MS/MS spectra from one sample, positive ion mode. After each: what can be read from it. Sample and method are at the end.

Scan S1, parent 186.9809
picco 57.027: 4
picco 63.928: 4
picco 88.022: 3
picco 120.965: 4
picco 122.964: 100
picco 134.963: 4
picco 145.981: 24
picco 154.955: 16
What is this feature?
Reads as inorganic or metal-containing ion. Retention time: 12.9 min.

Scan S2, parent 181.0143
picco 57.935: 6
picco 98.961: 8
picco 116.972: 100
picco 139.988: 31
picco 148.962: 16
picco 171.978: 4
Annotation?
Reads as inorganic or metal-containing ion. Retention time: 13.3 min.

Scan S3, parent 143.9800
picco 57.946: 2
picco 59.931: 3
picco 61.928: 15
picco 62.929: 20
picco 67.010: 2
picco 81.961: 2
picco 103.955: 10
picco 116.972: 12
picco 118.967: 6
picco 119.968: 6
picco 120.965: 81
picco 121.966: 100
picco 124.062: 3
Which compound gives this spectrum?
Reads as inorganic or metal-containing ion. Retention time: 13.7 min.

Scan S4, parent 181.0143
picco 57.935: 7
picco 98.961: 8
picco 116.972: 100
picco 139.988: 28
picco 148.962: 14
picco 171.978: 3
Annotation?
Reads as inorganic or metal-containing ion. Retention time: 12.8 min.

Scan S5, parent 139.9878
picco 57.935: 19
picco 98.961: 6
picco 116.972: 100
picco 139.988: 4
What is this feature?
Reads as inorganic or metal-containing ion. Retention time: 13.7 min.

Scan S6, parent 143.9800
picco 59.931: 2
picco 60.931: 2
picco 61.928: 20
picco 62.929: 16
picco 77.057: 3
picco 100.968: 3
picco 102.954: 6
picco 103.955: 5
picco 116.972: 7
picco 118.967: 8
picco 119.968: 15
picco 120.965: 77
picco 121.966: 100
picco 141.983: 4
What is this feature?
Reads as inorganic or metal-containing ion. Retention time: 13.2 min.

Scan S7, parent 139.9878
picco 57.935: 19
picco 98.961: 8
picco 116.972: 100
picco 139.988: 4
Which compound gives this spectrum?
Reads as inorganic or metal-containing ion. Retention time: 12.7 min.

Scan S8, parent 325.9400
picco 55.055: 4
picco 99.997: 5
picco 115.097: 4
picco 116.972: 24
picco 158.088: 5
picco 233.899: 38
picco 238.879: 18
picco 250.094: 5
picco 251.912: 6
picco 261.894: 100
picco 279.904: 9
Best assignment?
Reads as inorganic or metal-containing ion. Retention time: 13.2 min.

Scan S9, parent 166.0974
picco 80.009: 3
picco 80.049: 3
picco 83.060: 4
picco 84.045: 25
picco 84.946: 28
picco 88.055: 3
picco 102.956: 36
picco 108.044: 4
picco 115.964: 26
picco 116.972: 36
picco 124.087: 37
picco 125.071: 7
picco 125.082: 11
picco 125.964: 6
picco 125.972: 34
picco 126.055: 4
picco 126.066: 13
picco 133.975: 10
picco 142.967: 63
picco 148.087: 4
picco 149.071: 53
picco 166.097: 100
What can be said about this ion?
The ion is C8H12N3O+. Retention time: 13.7 min.

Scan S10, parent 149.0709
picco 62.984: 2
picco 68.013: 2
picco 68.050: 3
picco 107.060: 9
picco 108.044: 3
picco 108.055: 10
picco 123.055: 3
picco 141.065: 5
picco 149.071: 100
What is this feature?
C8H9N2O+; most likely C8H8N2O as [M+H]+. No structure assigned. Retention time: 13.7 min.
Structure candidates for C8H8N2O [M+H]+, most likely first: 1-(1,5-dimethylpyrazol-3-yl)prop-2-yn-1-one, C#CC(=O)c1cc(C)n(C)n1: 16%; none of these: 84%
Peak formulas, by exact mass: 149.071 C8H9N2O+ precursor; 123.055 C6H7N2O+; 108.044 C6H6NO+; 107.060 C6H7N2+; 68.050 C4H6N+; 68.013 C3H2NO+

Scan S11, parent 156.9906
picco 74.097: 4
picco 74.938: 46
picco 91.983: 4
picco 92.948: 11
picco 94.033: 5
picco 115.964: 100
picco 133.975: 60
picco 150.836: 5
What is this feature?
Reads as inorganic or metal-containing ion. Retention time: 12.6 min.

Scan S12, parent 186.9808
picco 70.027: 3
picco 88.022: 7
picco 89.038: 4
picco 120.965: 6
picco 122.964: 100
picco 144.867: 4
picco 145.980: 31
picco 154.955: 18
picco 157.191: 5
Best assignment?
Reads as inorganic or metal-containing ion. Retention time: 13.4 min.

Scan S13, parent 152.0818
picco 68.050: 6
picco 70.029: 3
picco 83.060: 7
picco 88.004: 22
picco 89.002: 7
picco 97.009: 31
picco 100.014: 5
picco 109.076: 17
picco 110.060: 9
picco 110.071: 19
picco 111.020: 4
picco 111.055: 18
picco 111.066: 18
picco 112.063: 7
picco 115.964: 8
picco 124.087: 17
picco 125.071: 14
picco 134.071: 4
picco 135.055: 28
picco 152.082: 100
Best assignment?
The ion is C7H10N3O+. Retention time: 13.7 min.
Peak formulas, by exact mass: 152.082 C7H10N3O+ precursor; 135.055 C7H7N2O+; 134.071 C7H8N3+; 125.071 C6H9N2O+; 124.087 C6H10N3+; 111.055 C5H7N2O+; 110.071 C5H8N3+; 110.060 C6H8NO+; 109.076 C6H9N2+; 83.060 C4H7N2+; 70.029 C3H4NO+; 68.050 C4H6N+

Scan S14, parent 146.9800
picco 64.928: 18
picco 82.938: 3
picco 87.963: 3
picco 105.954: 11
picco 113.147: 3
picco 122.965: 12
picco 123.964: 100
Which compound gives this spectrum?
Reads as inorganic or metal-containing ion. Retention time: 13.2 min.

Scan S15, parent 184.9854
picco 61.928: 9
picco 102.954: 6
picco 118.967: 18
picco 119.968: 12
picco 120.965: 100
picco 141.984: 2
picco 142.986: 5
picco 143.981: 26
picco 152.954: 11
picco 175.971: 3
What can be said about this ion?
Reads as inorganic or metal-containing ion. Retention time: 12.3 min.

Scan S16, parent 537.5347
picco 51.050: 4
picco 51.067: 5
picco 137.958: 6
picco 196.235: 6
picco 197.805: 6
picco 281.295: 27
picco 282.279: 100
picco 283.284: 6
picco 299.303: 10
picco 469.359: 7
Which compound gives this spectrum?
[M+H]+ of C34H68N2O2; a weak lead is N-[2-(hexadecanoylamino)ethyl]hexadecanamide, CCCCCCCCCCCCCCCC(=O)NCCNC(=O)CCCCCCCCCCCCCCC or something close to it. Class: Fatty Acyls. A better scan would help confirm this. Retention time: 12.8 min.
Structure candidates for C34H68N2O2 [M+H]+, most likely first: N-[2-(hexadecanoylamino)ethyl]hexadecanamide, CCCCCCCCCCCCCCCC(=O)NCCNC(=O)CCCCCCCCCCCCCCC: 68%; 2-hexyl-N-[2-(2-hexyldecanoylamino)ethyl]decanamide, CCCCCCCCC(CCCCCC)C(=O)NCCNC(=O)C(CCCCCC)CCCCCCCC: 4%; none of these: 28%
Peak formulas, by exact mass: 282.279 C18H36NO+; 281.295 C18H37N2+

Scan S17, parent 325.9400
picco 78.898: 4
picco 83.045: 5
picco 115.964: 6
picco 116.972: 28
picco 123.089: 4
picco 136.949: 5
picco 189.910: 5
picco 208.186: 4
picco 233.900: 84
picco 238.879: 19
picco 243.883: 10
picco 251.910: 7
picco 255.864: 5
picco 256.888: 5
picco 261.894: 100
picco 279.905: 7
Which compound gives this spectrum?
Reads as inorganic or metal-containing ion. Retention time: 12.7 min.

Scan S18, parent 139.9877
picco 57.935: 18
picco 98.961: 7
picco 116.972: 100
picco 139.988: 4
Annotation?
Reads as inorganic or metal-containing ion. Retention time: 13.2 min.

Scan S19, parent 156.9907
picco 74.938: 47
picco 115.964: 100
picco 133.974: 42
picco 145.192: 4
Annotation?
Probably not a sample metabolite as such: nickel adduct ion, NiC4H7N2O+. Retention time: 13.6 min.

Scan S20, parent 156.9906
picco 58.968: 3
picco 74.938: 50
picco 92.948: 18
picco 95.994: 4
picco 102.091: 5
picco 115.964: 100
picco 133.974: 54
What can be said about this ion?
Reads as inorganic or metal-containing ion. Retention time: 13.1 min.

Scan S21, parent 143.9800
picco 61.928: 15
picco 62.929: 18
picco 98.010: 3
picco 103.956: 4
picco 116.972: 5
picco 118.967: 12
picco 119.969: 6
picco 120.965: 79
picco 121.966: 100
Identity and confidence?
Reads as inorganic or metal-containing ion. Retention time: 12.7 min.

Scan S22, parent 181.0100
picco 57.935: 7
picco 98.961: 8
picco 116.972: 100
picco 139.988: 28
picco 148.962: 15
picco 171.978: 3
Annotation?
Reads as inorganic or metal-containing ion. Retention time: 12.3 min.

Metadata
Instrument: Q Exactive
Study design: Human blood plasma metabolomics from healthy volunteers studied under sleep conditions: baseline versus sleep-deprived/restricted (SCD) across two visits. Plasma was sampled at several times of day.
Method: C18 positive mode Q Exactive
Run type: blank
Study: ONR Primary - Human-Plasma
Repository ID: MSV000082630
